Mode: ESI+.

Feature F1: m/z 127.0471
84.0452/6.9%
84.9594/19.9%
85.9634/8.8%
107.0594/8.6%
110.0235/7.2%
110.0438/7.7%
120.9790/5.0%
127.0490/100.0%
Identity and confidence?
Unknown. Elutes at 0.5 min.

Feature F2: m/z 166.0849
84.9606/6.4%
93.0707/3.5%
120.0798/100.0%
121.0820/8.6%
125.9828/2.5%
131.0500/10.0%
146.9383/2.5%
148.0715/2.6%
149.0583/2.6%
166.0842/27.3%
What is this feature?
Best ion formula, uncertain: C7H13NNaO2+. This scan alone may not settle the call. Elutes at 0.8 min.

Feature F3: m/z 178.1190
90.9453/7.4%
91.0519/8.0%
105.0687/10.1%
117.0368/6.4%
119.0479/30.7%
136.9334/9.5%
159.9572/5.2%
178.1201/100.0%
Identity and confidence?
Best ion formula, uncertain: C9H17NNaO+. Another ion of the same compound would help confirm this. Elutes at 1.8 min.

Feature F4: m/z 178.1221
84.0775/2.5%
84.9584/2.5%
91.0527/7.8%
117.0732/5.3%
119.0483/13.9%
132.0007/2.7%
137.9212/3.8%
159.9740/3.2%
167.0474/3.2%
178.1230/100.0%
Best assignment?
Best ion formula, uncertain: C11H16NO+. Elutes at 1.9 min.

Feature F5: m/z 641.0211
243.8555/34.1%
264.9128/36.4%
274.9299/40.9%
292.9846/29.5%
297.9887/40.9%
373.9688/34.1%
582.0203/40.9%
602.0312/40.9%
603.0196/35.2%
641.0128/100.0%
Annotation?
Reads as inorganic or metal-containing ion. Estimated probability 0.65. Elutes at 2.0 min.

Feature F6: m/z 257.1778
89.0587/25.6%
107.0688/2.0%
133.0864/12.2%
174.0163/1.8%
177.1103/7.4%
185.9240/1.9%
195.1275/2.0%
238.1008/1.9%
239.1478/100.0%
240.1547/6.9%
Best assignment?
Unassigned. Elutes at 2.1 min.

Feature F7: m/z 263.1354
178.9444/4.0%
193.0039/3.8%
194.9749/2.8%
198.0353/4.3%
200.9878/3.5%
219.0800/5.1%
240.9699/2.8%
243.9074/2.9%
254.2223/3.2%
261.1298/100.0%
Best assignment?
Best ion formula, uncertain: C12H20N2NaO3+. Another ion of the same compound would help confirm this. Elutes at 2.1 min.

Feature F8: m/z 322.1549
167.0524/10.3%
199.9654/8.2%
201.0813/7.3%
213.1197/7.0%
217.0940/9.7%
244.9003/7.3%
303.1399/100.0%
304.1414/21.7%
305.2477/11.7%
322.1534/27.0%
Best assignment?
Best ion formula, uncertain: C19H20N3O2+. This scan alone may not settle the call. Elutes at 2.2 min.

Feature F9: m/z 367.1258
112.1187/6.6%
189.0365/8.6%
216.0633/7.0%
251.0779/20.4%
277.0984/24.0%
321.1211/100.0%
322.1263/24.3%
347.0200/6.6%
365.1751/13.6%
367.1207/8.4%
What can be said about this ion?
Best ion formula, uncertain: C18H18F3N2O3+. Estimated probability 0.59. Elutes at 2.3 min.
Chance of each structure for C18H17F3N2O3 [M+H]+: 10% O=C(O)c1cccc(N2CCC(COc3ccccc3C(F)(F)F)C2)n1; 90% not listed
Peak assignments: 321.1211: C17H16F3N2O+ loss of CH2O2; 277.0984: C14H14FN2O3+ loss of C4H4F2; 251.0779: C13H10F3N2+ loss of C5H8O3; 216.0633: C10H9F3NO+ loss of C8H9NO2; 189.0365: C8H7F2O3+ loss of C10H11FN2

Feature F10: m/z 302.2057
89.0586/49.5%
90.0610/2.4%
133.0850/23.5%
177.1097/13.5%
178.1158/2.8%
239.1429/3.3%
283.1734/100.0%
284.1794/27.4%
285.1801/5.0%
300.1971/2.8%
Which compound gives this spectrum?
Reads as magnesium adduct ion (MgC16H31O2Na+). Estimated probability 0.53. Elutes at 2.3 min.

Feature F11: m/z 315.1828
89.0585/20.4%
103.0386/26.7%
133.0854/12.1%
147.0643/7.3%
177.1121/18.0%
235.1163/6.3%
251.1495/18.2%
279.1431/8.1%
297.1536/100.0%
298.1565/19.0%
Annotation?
Reads as magnesium adduct ion (MgC15H31O3S+). Estimated probability 0.50. Elutes at 2.3 min.

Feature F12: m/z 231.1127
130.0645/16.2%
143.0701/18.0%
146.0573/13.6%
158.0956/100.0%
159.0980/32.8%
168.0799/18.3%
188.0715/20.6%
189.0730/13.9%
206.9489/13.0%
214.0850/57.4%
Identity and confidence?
Precursor loses NH3 to 214.0850. Small ions: 158.0956 C11H12N+, 130.0645 C9H8N+. Commonly read as 130.0645 (indole methylene), though other structures fit. Elutes at 2.4 min.

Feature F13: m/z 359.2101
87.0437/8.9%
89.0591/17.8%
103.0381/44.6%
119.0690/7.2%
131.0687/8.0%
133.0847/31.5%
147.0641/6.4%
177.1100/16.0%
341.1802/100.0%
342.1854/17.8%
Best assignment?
Reads as magnesium adduct ion (MgC17H35O4S+). Estimated probability 0.81. Elutes at 2.5 min.

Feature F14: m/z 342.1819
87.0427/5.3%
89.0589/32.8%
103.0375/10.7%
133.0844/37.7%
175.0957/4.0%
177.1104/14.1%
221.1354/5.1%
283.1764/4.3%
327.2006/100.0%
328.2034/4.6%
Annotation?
Reads as magnesium adduct ion (MgC18H28N3S+). Estimated probability 0.64. Elutes at 2.5 min.

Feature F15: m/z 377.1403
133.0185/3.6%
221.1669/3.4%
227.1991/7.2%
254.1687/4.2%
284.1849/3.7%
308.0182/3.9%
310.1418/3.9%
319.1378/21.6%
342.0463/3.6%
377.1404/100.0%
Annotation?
Best ion formula, uncertain: C14H26NaO10+. This scan alone may not settle the call. Elutes at 2.5 min.

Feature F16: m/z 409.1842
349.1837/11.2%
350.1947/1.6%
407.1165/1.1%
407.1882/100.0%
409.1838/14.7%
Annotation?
Best ion formula, uncertain: C16H34KO9+. Another ion of the same compound would help confirm this. Much of the strong signal is not assigned to this ion. Elutes at 2.6 min.

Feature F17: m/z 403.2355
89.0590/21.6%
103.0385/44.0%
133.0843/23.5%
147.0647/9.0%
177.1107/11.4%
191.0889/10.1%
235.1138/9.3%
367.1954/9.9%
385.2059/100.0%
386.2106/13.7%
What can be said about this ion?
Reads as magnesium adduct ion (MgC14H36N4O6Na+). Estimated probability 0.73. Elutes at 2.6 min.

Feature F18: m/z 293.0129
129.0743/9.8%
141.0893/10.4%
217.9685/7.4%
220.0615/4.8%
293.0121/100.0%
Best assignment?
Best ion formula, uncertain: C9H10N4NaO2S2+. This scan alone may not settle the call. Elutes at 2.6 min.

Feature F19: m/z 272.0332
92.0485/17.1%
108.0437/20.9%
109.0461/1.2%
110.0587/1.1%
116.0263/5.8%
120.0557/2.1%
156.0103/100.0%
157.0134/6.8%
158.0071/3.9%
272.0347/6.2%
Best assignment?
Ranked ion formulas (unconfirmed): C9H10N3O5S+, score 0.80. If right, neutral C9H9N3O5S, [M+H]+. Under C9H10N3O5S+: peaks explained: 156.0103 C6H6NO2S+, 108.0437 C6H6NO+, 92.0485 C6H6N+. Elutes at 2.7 min.

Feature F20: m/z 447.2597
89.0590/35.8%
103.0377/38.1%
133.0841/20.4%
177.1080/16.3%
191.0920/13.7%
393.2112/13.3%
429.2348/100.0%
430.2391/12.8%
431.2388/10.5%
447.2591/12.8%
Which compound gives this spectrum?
Small ions: 89.0590 C4H9O2+. Commonly read as 89.0590 (polyethylene glycol unit), though other structures fit. Elutes at 2.7 min.

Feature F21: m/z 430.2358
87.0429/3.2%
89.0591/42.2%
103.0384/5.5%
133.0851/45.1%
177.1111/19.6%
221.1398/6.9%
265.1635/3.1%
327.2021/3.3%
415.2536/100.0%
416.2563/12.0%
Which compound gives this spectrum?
Small ions: 103.0384 C4H7O3+, 89.0591 C4H9O2+. Commonly read as 89.0591 (polyethylene glycol unit), though other structures fit. Elutes at 2.8 min.

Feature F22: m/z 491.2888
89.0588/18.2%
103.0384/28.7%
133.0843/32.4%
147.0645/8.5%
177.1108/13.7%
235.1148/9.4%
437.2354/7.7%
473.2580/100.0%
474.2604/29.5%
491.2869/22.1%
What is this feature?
Best ion formula, uncertain: C28H44O5P+. The call may need more than this one scan. Elutes at 2.8 min.

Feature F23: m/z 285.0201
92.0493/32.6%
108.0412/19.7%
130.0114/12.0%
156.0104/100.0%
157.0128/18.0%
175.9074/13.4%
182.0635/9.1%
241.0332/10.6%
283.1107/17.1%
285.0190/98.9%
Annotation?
[M+H]+ of C10H9ClN4O2S; best candidate, uncertain: Sulfachloropyridazine, Nc1ccc(S(=O)(=O)Nc2ccc(Cl)nn2)cc1. This scan alone may not settle the call. Estimated probability 0.54. Elutes at 2.9 min.
Chance of each structure for C10H9ClN4O2S [M+H]+: 54% Sulfachloropyridazine, Nc1ccc(S(=O)(=O)Nc2ccc(Cl)nn2)cc1; 33% Sulfaclozine, Nc1ccc(S(=O)(=O)Nc2cncc(Cl)n2)cc1; 13% not listed
Peak assignments: 285.0190: C10H10ClN4O2S+ precursor; 156.0104: C6H6NO2S+ loss of C4H4ClN3; 92.0493: C6H6N+ loss of C4H4ClN3O2S

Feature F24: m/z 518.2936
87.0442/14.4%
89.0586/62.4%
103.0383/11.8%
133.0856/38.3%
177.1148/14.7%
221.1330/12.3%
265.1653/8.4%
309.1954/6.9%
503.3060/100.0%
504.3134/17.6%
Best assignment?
Small ions: 103.0383 C4H7O3+, 89.0586 C4H9O2+, 87.0442 C4H7O2+. Commonly read as 89.0586 (polyethylene glycol unit), though other structures fit. Elutes at 2.9 min.

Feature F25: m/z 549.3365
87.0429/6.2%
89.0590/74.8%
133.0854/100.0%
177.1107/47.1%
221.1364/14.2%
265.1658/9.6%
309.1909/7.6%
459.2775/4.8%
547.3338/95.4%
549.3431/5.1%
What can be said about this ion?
Small ions: 89.0590 C4H9O2+, 87.0429 C4H7O2+. Commonly read as 89.0590 (polyethylene glycol unit), though other structures fit. Elutes at 3.0 min.

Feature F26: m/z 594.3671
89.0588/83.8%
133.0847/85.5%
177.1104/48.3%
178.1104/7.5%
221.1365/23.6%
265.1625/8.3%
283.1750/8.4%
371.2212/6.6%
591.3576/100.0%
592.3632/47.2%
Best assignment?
Ion C25H56NO14+, likely [M+NH4]+ of C25H52O14; structure open. Elutes at 3.0 min.

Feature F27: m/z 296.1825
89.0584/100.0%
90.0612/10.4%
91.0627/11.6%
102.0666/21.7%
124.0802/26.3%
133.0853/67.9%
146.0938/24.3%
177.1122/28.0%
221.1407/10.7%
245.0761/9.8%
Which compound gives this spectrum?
No confident match or formula. Elutes at 3.0 min.

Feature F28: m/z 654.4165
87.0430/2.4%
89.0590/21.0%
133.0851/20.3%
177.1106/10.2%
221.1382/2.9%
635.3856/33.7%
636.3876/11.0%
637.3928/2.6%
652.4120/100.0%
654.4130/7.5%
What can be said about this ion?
[M+NH4]+ of C28H58O15; best candidate, uncertain: HO-PEG14-OH, OCCOCCOCCOCCOCCOCCOCCOCCOCCOCCOCCOCCOCCOCCO. What was isolated is the M+2 isotope of that ion. Estimated probability 0.65. Elutes at 3.1 min.

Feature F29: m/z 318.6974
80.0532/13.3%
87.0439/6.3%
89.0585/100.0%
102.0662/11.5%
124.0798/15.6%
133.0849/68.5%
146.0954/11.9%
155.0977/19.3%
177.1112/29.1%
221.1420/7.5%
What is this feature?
Small ions: 89.0585 C4H9O2+, 87.0439 C4H7O2+. Commonly read as 89.0585 (polyethylene glycol unit), though other structures fit. Elutes at 3.1 min.

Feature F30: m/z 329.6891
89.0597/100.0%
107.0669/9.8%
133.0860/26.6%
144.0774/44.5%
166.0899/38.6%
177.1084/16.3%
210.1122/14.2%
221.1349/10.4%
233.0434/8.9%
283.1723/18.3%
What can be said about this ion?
Small ions: 89.0597 C4H9O2+. Commonly read as 89.0597 (polyethylene glycol unit), though other structures fit. Elutes at 3.1 min.

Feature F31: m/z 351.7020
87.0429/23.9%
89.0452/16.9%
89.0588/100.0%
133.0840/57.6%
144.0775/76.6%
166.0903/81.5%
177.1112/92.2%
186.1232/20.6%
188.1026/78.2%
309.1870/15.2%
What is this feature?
Small ions: 89.0588 C4H9O2+, 87.0429 C4H7O2+. Commonly read as 89.0588 (polyethylene glycol unit), though other structures fit. Elutes at 3.2 min.

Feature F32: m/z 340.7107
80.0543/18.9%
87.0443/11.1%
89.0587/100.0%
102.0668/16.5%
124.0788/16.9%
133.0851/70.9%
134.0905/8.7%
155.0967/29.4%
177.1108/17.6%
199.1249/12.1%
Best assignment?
Small ions: 89.0587 C4H9O2+, 87.0443 C4H7O2+. Commonly read as 89.0587 (polyethylene glycol unit), though other structures fit. Elutes at 3.2 min.

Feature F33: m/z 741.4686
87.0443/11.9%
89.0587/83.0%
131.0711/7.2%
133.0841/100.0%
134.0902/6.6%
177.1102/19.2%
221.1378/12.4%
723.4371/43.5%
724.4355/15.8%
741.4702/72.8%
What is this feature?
Small ions: 89.0587 C4H9O2+, 87.0443 C4H7O2+. Commonly read as 89.0587 (polyethylene glycol unit), though other structures fit. Elutes at 3.2 min.

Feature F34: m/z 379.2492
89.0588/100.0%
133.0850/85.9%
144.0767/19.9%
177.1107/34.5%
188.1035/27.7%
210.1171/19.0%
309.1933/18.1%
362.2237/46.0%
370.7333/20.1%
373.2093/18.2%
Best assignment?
Best ion formula, uncertain: C22H35O5+. This scan alone may not settle the call. Elutes at 3.3 min.

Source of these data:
Species: Homo sapiens
Mass spectrometer: maXis impact HD
Run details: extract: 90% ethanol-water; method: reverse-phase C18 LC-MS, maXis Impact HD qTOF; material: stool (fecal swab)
Dataset: American Gut Phase 1 - Metabolomics
